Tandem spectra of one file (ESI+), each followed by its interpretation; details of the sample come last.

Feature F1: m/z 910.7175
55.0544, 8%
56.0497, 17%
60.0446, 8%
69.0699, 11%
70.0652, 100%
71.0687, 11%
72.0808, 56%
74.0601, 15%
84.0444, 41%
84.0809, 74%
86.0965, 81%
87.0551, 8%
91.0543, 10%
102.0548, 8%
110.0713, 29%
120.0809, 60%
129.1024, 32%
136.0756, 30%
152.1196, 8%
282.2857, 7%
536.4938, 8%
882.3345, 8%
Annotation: Fragments with one fitting formula: 136.0756 C8H10NO+, 129.1024 C6H13N2O+, 120.0809 C8H10N+, 110.0713 C5H8N3+, 102.0548 C4H8NO2+, 91.0543 C7H7+, 87.0551 C3H7N2O+, 86.0965 C5H12N+, 84.0809 C5H10N+, 84.0444 C4H6NO+, 74.0601 C3H8NO+, 72.0808 C4H10N+, 70.0652 C4H8N+, 69.0699 C5H9+, 60.0446 C2H6NO+, 56.0497 C3H6N+, 55.0544 C4H7+. No confident formula. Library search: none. Eluted at 315 s.

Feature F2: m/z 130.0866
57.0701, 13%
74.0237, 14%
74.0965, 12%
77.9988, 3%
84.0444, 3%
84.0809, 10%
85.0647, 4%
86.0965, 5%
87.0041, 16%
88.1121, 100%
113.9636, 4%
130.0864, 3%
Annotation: C6H12NO2+; most likely C6H11NO2 as [M+H]+. No structure assigned. Eluted at 344 s.

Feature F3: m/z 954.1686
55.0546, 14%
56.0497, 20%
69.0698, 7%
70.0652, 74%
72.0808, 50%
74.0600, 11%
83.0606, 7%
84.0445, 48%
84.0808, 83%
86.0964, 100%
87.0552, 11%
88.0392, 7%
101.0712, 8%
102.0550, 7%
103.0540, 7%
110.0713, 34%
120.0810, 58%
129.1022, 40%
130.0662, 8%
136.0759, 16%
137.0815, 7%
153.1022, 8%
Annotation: Fragments with one fitting formula: 153.1022 C8H13N2O+, 136.0759 C8H10NO+, 129.1022 C6H13N2O+, 120.0810 C8H10N+, 110.0713 C5H8N3+, 103.0540 C8H7+, 102.0550 C4H8NO2+, 101.0712 C4H9N2O+, 88.0392 C3H6NO2+, 87.0552 C3H7N2O+, 86.0964 C5H12N+, 84.0808 C5H10N+, 84.0445 C4H6NO+, 83.0606 C4H7N2+, 74.0600 C3H8NO+, 72.0808 C4H10N+, 70.0652 C4H8N+, 69.0698 C5H9+, 56.0497 C3H6N+, 55.0546 C4H7+. No confident formula. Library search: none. Eluted at 325 s.

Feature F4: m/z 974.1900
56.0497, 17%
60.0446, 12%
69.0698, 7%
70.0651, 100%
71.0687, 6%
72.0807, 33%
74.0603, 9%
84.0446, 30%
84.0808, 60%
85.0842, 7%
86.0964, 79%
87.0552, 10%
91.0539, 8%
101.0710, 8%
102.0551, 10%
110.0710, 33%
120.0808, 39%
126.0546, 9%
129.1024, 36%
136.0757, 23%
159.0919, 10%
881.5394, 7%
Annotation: Fragments with one fitting formula: 159.0919 C10H11N2+, 136.0757 C8H10NO+, 129.1024 C6H13N2O+, 120.0808 C8H10N+, 110.0710 C5H8N3+, 102.0551 C4H8NO2+, 101.0710 C4H9N2O+, 91.0539 C7H7+, 87.0552 C3H7N2O+, 86.0964 C5H12N+, 84.0808 C5H10N+, 84.0446 C4H6NO+, 74.0603 C3H8NO+, 72.0807 C4H10N+, 70.0651 C4H8N+, 69.0698 C5H9+, 60.0446 C2H6NO+, 56.0497 C3H6N+. No confident formula. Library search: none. Eluted at 327 s.

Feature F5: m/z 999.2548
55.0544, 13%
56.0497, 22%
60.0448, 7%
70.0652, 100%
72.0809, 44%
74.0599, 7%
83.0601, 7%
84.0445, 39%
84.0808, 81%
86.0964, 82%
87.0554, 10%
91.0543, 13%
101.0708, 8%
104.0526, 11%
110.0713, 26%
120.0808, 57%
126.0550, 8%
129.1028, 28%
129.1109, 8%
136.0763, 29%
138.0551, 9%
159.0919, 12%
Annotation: Fragments with one fitting formula: 159.0919 C10H11N2+, 138.0551 C7H8NO2+, 136.0763 C8H10NO+, 129.1028 C6H13N2O+, 126.0550 C6H8NO2+, 120.0808 C8H10N+, 110.0713 C5H8N3+, 101.0708 C4H9N2O+, 91.0543 C7H7+, 87.0554 C3H7N2O+, 86.0964 C5H12N+, 84.0808 C5H10N+, 84.0445 C4H6NO+, 83.0601 C4H7N2+, 74.0599 C3H8NO+, 72.0809 C4H10N+, 70.0652 C4H8N+, 60.0448 C2H6NO+, 56.0497 C3H6N+, 55.0544 C4H7+. No confident formula. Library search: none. Eluted at 318 s.

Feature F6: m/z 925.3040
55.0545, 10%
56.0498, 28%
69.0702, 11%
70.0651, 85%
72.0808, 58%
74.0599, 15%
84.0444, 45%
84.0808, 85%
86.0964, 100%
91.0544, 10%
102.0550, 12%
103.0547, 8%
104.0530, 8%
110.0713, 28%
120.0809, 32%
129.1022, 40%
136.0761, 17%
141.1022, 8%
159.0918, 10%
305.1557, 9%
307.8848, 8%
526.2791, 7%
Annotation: Fragments with one fitting formula: 159.0918 C10H11N2+, 141.1022 C7H13N2O+, 136.0761 C8H10NO+, 129.1022 C6H13N2O+, 120.0809 C8H10N+, 110.0713 C5H8N3+, 103.0547 C8H7+, 102.0550 C4H8NO2+, 91.0544 C7H7+, 86.0964 C5H12N+, 84.0808 C5H10N+, 84.0444 C4H6NO+, 74.0599 C3H8NO+, 72.0808 C4H10N+, 70.0651 C4H8N+, 69.0702 C5H9+, 56.0498 C3H6N+, 55.0545 C4H7+. No confident formula. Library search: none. Eluted at 317 s.

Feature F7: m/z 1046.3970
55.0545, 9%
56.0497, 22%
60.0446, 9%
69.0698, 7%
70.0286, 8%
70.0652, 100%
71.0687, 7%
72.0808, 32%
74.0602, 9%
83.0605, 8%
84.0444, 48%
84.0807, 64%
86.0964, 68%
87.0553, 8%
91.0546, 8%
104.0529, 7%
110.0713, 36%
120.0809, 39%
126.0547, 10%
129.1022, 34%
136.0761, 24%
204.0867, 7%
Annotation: Fragments with one fitting formula: 136.0761 C8H10NO+, 129.1022 C6H13N2O+, 126.0547 C6H8NO2+, 120.0809 C8H10N+, 110.0713 C5H8N3+, 91.0546 C7H7+, 87.0553 C3H7N2O+, 86.0964 C5H12N+, 84.0807 C5H10N+, 84.0444 C4H6NO+, 83.0605 C4H7N2+, 74.0602 C3H8NO+, 72.0808 C4H10N+, 70.0652 C4H8N+, 70.0286 C3H4NO+, 69.0698 C5H9+, 60.0446 C2H6NO+, 56.0497 C3H6N+, 55.0545 C4H7+. No confident formula. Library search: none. Eluted at 321 s.

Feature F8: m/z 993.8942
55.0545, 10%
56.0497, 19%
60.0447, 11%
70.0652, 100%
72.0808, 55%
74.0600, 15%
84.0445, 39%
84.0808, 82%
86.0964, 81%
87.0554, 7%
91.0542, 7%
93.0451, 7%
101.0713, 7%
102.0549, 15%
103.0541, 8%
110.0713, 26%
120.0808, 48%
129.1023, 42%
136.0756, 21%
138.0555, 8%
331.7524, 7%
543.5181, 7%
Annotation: Fragments with one fitting formula: 138.0555 C7H8NO2+, 136.0756 C8H10NO+, 129.1023 C6H13N2O+, 120.0808 C8H10N+, 110.0713 C5H8N3+, 103.0541 C8H7+, 102.0549 C4H8NO2+, 101.0713 C4H9N2O+, 93.0451 C5H5N2+, 91.0542 C7H7+, 87.0554 C3H7N2O+, 86.0964 C5H12N+, 84.0808 C5H10N+, 84.0445 C4H6NO+, 74.0600 C3H8NO+, 72.0808 C4H10N+, 70.0652 C4H8N+, 60.0447 C2H6NO+, 56.0497 C3H6N+, 55.0545 C4H7+. No confident formula. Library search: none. Eluted at 321 s.

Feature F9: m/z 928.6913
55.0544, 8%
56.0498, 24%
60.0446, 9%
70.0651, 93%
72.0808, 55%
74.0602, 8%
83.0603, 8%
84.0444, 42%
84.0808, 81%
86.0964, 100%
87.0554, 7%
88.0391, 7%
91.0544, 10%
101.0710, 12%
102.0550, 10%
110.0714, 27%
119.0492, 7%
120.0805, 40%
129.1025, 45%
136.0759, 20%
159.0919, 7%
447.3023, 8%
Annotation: Fragments with one fitting formula: 159.0919 C10H11N2+, 136.0759 C8H10NO+, 129.1025 C6H13N2O+, 120.0805 C8H10N+, 110.0714 C5H8N3+, 102.0550 C4H8NO2+, 101.0710 C4H9N2O+, 91.0544 C7H7+, 88.0391 C3H6NO2+, 87.0554 C3H7N2O+, 86.0964 C5H12N+, 84.0808 C5H10N+, 84.0444 C4H6NO+, 83.0603 C4H7N2+, 74.0602 C3H8NO+, 72.0808 C4H10N+, 70.0651 C4H8N+, 60.0446 C2H6NO+, 56.0498 C3H6N+, 55.0544 C4H7+. No confident formula. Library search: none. Eluted at 315 s.

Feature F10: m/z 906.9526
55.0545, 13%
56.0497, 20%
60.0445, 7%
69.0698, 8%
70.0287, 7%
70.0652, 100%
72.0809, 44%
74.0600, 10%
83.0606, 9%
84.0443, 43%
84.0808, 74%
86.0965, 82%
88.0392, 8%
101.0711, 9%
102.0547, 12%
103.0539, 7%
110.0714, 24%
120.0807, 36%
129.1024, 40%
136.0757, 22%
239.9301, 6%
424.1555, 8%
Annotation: Fragments with one fitting formula: 136.0757 C8H10NO+, 129.1024 C6H13N2O+, 120.0807 C8H10N+, 110.0714 C5H8N3+, 103.0539 C8H7+, 102.0547 C4H8NO2+, 101.0711 C4H9N2O+, 88.0392 C3H6NO2+, 86.0965 C5H12N+, 84.0808 C5H10N+, 84.0443 C4H6NO+, 83.0606 C4H7N2+, 74.0600 C3H8NO+, 72.0809 C4H10N+, 70.0652 C4H8N+, 70.0287 C3H4NO+, 69.0698 C5H9+, 60.0445 C2H6NO+, 56.0497 C3H6N+, 55.0545 C4H7+. No confident formula. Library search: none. Eluted at 317 s.

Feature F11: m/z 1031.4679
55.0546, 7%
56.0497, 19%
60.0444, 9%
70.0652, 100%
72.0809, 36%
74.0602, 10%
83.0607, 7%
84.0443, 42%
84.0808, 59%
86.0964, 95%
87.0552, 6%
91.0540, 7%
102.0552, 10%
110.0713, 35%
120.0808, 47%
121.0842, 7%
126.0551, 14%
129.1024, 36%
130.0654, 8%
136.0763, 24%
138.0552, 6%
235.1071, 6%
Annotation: Fragments with one fitting formula: 138.0552 C7H8NO2+, 136.0763 C8H10NO+, 130.0654 C9H8N+, 129.1024 C6H13N2O+, 126.0551 C6H8NO2+, 120.0808 C8H10N+, 110.0713 C5H8N3+, 102.0552 C4H8NO2+, 91.0540 C7H7+, 87.0552 C3H7N2O+, 86.0964 C5H12N+, 84.0808 C5H10N+, 84.0443 C4H6NO+, 83.0607 C4H7N2+, 74.0602 C3H8NO+, 72.0809 C4H10N+, 70.0652 C4H8N+, 60.0444 C2H6NO+, 56.0497 C3H6N+, 55.0546 C4H7+. No confident formula. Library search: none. Eluted at 315 s.

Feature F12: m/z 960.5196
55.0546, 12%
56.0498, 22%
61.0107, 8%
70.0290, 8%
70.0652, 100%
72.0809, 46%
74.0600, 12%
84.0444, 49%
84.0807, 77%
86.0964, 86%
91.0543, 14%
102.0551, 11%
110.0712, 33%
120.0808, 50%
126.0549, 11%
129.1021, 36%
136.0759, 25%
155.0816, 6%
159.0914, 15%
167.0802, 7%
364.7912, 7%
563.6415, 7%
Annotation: Fragments with one fitting formula: 159.0914 C10H11N2+, 155.0816 C7H11N2O2+, 136.0759 C8H10NO+, 129.1021 C6H13N2O+, 126.0549 C6H8NO2+, 120.0808 C8H10N+, 110.0712 C5H8N3+, 102.0551 C4H8NO2+, 91.0543 C7H7+, 86.0964 C5H12N+, 84.0807 C5H10N+, 84.0444 C4H6NO+, 74.0600 C3H8NO+, 72.0809 C4H10N+, 70.0652 C4H8N+, 70.0290 C3H4NO+, 56.0498 C3H6N+, 55.0546 C4H7+. No confident formula. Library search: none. Eluted at 316 s.

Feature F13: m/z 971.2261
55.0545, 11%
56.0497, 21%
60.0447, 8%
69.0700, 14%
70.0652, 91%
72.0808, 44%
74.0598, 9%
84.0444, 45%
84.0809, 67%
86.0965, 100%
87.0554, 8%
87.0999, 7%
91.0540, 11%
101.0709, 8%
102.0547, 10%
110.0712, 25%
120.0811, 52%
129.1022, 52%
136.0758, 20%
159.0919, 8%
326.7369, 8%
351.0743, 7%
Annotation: Fragments with one fitting formula: 159.0919 C10H11N2+, 136.0758 C8H10NO+, 129.1022 C6H13N2O+, 120.0811 C8H10N+, 110.0712 C5H8N3+, 102.0547 C4H8NO2+, 101.0709 C4H9N2O+, 91.0540 C7H7+, 87.0554 C3H7N2O+, 86.0965 C5H12N+, 84.0809 C5H10N+, 84.0444 C4H6NO+, 74.0598 C3H8NO+, 72.0808 C4H10N+, 70.0652 C4H8N+, 69.0700 C5H9+, 60.0447 C2H6NO+, 56.0497 C3H6N+, 55.0545 C4H7+. No confident formula. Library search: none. Eluted at 316 s.

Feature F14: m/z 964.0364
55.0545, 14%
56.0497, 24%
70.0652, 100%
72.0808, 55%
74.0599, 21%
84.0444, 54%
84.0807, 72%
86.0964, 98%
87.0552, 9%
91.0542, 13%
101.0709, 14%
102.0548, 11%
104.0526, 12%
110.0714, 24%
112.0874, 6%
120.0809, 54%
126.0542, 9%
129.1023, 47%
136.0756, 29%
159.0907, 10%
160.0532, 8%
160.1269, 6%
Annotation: Fragments with one fitting formula: 136.0756 C8H10NO+, 129.1023 C6H13N2O+, 120.0809 C8H10N+, 110.0714 C5H8N3+, 102.0548 C4H8NO2+, 101.0709 C4H9N2O+, 91.0542 C7H7+, 87.0552 C3H7N2O+, 86.0964 C5H12N+, 84.0807 C5H10N+, 84.0444 C4H6NO+, 74.0599 C3H8NO+, 72.0808 C4H10N+, 70.0652 C4H8N+, 56.0497 C3H6N+, 55.0545 C4H7+. No confident formula. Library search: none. Eluted at 319 s.

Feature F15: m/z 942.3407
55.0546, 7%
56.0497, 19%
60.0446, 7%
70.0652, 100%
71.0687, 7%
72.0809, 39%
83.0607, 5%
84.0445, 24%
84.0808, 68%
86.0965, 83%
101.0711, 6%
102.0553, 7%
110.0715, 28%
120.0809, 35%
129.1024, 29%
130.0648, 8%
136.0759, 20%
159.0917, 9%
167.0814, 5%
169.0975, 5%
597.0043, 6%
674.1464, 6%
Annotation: Fragments with one fitting formula: 167.0814 C8H11N2O2+, 159.0917 C10H11N2+, 136.0759 C8H10NO+, 130.0648 C9H8N+, 129.1024 C6H13N2O+, 120.0809 C8H10N+, 110.0715 C5H8N3+, 102.0553 C4H8NO2+, 101.0711 C4H9N2O+, 86.0965 C5H12N+, 84.0808 C5H10N+, 84.0445 C4H6NO+, 83.0607 C4H7N2+, 72.0809 C4H10N+, 70.0652 C4H8N+, 60.0446 C2H6NO+, 56.0497 C3H6N+, 55.0546 C4H7+. No confident formula. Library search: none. Eluted at 336 s.

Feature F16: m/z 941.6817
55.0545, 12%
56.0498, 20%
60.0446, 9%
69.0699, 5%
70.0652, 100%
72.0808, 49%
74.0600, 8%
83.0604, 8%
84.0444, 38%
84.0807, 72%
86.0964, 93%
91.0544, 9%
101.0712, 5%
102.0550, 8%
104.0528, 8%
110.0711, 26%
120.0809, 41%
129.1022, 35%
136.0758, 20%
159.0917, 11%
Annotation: Fragments with one fitting formula: 159.0917 C10H11N2+, 136.0758 C8H10NO+, 129.1022 C6H13N2O+, 120.0809 C8H10N+, 110.0711 C5H8N3+, 102.0550 C4H8NO2+, 101.0712 C4H9N2O+, 91.0544 C7H7+, 86.0964 C5H12N+, 84.0807 C5H10N+, 84.0444 C4H6NO+, 83.0604 C4H7N2+, 74.0600 C3H8NO+, 72.0808 C4H10N+, 70.0652 C4H8N+, 60.0446 C2H6NO+, 56.0498 C3H6N+, 55.0545 C4H7+. No confident formula. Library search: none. Eluted at 326 s.

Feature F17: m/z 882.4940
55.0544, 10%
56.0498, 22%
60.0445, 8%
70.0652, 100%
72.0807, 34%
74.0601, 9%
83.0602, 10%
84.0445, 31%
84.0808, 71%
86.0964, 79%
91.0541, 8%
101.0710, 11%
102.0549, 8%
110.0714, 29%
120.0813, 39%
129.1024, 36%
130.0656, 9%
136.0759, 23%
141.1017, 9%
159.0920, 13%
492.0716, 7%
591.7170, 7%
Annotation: Fragments with one fitting formula: 159.0920 C10H11N2+, 136.0759 C8H10NO+, 130.0656 C9H8N+, 129.1024 C6H13N2O+, 120.0813 C8H10N+, 110.0714 C5H8N3+, 102.0549 C4H8NO2+, 101.0710 C4H9N2O+, 91.0541 C7H7+, 86.0964 C5H12N+, 84.0808 C5H10N+, 84.0445 C4H6NO+, 83.0602 C4H7N2+, 74.0601 C3H8NO+, 72.0807 C4H10N+, 70.0652 C4H8N+, 60.0445 C2H6NO+, 56.0498 C3H6N+, 55.0544 C4H7+. No confident formula. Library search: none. Eluted at 316 s.

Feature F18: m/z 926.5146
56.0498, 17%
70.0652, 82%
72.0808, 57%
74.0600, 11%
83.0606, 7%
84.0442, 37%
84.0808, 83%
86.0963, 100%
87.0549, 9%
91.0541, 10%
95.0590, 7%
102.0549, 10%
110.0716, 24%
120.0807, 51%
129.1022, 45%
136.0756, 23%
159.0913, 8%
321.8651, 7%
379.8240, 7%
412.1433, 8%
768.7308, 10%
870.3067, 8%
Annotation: Fragments with one fitting formula: 159.0913 C10H11N2+, 136.0756 C8H10NO+, 129.1022 C6H13N2O+, 120.0807 C8H10N+, 102.0549 C4H8NO2+, 91.0541 C7H7+, 87.0549 C3H7N2O+, 86.0963 C5H12N+, 84.0808 C5H10N+, 84.0442 C4H6NO+, 83.0606 C4H7N2+, 74.0600 C3H8NO+, 72.0808 C4H10N+, 70.0652 C4H8N+, 56.0498 C3H6N+. No confident formula. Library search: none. Eluted at 321 s.

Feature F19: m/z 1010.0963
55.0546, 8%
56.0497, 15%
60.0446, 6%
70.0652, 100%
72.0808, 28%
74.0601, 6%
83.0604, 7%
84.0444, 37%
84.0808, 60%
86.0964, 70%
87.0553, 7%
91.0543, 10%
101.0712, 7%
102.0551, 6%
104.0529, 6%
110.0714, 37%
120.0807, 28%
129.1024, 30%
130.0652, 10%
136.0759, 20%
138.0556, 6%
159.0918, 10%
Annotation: Fragments with one fitting formula: 159.0918 C10H11N2+, 138.0556 C7H8NO2+, 136.0759 C8H10NO+, 130.0652 C9H8N+, 129.1024 C6H13N2O+, 120.0807 C8H10N+, 110.0714 C5H8N3+, 102.0551 C4H8NO2+, 101.0712 C4H9N2O+, 91.0543 C7H7+, 87.0553 C3H7N2O+, 86.0964 C5H12N+, 84.0808 C5H10N+, 84.0444 C4H6NO+, 83.0604 C4H7N2+, 74.0601 C3H8NO+, 72.0808 C4H10N+, 70.0652 C4H8N+, 60.0446 C2H6NO+, 56.0497 C3H6N+, 55.0546 C4H7+. No confident formula. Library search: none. Eluted at 320 s.

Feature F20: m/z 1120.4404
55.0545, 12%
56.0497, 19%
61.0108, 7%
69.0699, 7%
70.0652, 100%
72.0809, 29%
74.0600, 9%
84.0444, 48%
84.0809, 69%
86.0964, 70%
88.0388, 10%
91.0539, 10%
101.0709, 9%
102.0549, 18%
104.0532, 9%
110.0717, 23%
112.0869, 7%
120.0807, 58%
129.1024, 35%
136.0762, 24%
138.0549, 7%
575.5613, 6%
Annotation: Fragments with one fitting formula: 138.0549 C7H8NO2+, 136.0762 C8H10NO+, 129.1024 C6H13N2O+, 120.0807 C8H10N+, 112.0869 C5H10N3+, 102.0549 C4H8NO2+, 101.0709 C4H9N2O+, 91.0539 C7H7+, 88.0388 C3H6NO2+, 86.0964 C5H12N+, 84.0809 C5H10N+, 84.0444 C4H6NO+, 74.0600 C3H8NO+, 72.0809 C4H10N+, 70.0652 C4H8N+, 69.0699 C5H9+, 56.0497 C3H6N+, 55.0545 C4H7+. No confident formula. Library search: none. Eluted at 317 s.

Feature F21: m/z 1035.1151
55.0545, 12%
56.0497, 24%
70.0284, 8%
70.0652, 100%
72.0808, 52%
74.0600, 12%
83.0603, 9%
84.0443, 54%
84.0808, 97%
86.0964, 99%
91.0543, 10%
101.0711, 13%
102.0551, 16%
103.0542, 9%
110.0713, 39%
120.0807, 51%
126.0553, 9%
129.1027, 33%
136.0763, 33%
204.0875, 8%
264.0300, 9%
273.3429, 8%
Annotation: Fragments with one fitting formula: 136.0763 C8H10NO+, 129.1027 C6H13N2O+, 126.0553 C6H8NO2+, 120.0807 C8H10N+, 110.0713 C5H8N3+, 103.0542 C8H7+, 102.0551 C4H8NO2+, 101.0711 C4H9N2O+, 91.0543 C7H7+, 86.0964 C5H12N+, 84.0808 C5H10N+, 84.0443 C4H6NO+, 83.0603 C4H7N2+, 74.0600 C3H8NO+, 72.0808 C4H10N+, 70.0652 C4H8N+, 70.0284 C3H4NO+, 56.0497 C3H6N+, 55.0545 C4H7+. No confident formula. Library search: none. Eluted at 320 s.

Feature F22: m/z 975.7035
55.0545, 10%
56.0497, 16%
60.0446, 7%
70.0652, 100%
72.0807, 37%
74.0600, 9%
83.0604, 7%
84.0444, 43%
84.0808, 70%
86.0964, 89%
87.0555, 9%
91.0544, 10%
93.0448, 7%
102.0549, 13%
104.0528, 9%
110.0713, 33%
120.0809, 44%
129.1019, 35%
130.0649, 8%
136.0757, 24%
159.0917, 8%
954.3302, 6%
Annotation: Fragments with one fitting formula: 159.0917 C10H11N2+, 136.0757 C8H10NO+, 130.0649 C9H8N+, 120.0809 C8H10N+, 110.0713 C5H8N3+, 102.0549 C4H8NO2+, 93.0448 C5H5N2+, 91.0544 C7H7+, 87.0555 C3H7N2O+, 86.0964 C5H12N+, 84.0808 C5H10N+, 84.0444 C4H6NO+, 83.0604 C4H7N2+, 74.0600 C3H8NO+, 72.0807 C4H10N+, 70.0652 C4H8N+, 60.0446 C2H6NO+, 56.0497 C3H6N+, 55.0545 C4H7+. No confident formula. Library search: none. Eluted at 322 s.

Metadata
Instrument: Q Exactive
Run type: blank
Data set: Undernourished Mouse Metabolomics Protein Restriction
